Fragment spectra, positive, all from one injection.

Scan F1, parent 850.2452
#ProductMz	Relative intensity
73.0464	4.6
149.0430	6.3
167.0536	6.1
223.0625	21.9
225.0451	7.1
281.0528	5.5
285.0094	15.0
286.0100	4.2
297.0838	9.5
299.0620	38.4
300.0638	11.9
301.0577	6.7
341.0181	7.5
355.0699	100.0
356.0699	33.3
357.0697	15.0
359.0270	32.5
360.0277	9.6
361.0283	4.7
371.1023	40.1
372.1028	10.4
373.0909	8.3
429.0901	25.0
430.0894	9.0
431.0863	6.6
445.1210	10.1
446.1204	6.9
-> Likely siloxane background ion. Observed at 10.9 min.

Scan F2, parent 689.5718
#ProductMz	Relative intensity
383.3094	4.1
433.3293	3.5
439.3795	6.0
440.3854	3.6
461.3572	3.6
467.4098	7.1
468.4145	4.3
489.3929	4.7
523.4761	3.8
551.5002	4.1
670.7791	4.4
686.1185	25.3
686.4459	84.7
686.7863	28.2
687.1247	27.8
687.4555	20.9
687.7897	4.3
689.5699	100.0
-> Tentative composition C41H78NaO6+. Much of the strong signal is not assigned to this ion. Observed at 11.9 min.

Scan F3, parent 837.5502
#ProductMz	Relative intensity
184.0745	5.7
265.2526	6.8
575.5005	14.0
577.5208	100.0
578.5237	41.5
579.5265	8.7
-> Tentative composition C43H82O13P+. Another ion of the same compound would help confirm this. Observed at 10.0 min.

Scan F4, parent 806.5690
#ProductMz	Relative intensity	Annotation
86.0960	5.7	C5H12N+
95.0833	5.2
146.9818	100.0	C2H5NaO4P+
164.9921	7.5	C2H7NaO5P+
184.0737	23.1
206.0162	4.0
263.2421	4.5
265.2480	4.3	C16H34NaO+
465.2306	8.4
601.5150	29.4
602.5215	9.0
603.5330	10.4
623.5005	49.7
624.5066	27.1
625.5172	13.6
626.5209	9.1	C35H74NNaO4P+ (C9H8O4 lost)
745.4802	4.6
747.4922	50.3	C41H73NaO8P+ (C3H9N lost)
748.4944	22.4
749.5109	17.7
750.5092	13.4
804.5565	5.3
806.5676	88.6	precursor
-> Tentative composition C44H82NNaO8P+. Likely class: Glycerophospholipids. Observed at 8.7 min.

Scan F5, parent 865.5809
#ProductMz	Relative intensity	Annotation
146.9836	5.7	C4H4O4P+
265.2480	7.4
267.2643	5.7
601.5149	4.2	C39H69O4+
603.5356	11.3	C39H71O4+
605.5494	100.0	C39H73O4+
606.5544	53.8
607.5611	11.4	C39H75O4+
747.4910	7.2	C43H72O8P+ (C2H14O5 lost)
780.5508	4.4
781.5588	4.1	C41H82O11P+ (C4H4O2 lost)
806.5662	19.8
807.5729	7.5	C43H84O11P+ (C2H2O2 lost)
808.5806	8.8
809.5885	6.0	C43H86O11P+ (C2O2 lost)
-> C45H86O13P+; most likely C45H85O13P as [M+H]+. No structure assigned. Likely class: Glycerophospholipids. This scan alone may not settle the call. Observed at 9.1 min.

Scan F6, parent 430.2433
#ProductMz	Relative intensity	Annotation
81.0698	5.4	C6H9+
99.0425	7.2
102.0918	5.4	C5H12NO+
115.0381	15.1	C5H7O3+ from *C(=O)CCC(=O)OC
123.1160	14.4	C9H15+
159.0654	29.2	C7H11O4+ from *CCOC(=O)CCC(=O)OC
216.1224	100.0	C10H18NO4+
217.1247	14.5
242.1405	9.2
430.2434	12.6	precursor
-> [M+H]+ of C21H35NO8, probably COC(=O)CCC(=O)OCCN1C(C)(C)CC(OC(=O)CCC(=O)OC)CC1(C)C. Likely class: Carboxylic acids and derivatives. Observed at 3.9 min.
Structure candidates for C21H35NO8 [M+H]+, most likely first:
  COC(=O)CCC(=O)OCCN1C(C)(C)CC(OC(=O)CCC(=O)OC)CC1(C)C (0.78)
  other (0.22)

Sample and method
MS platform: maXis
Run type: blank
Method: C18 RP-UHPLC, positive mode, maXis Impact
Title: GFOP - Food - Plate23 candy complex
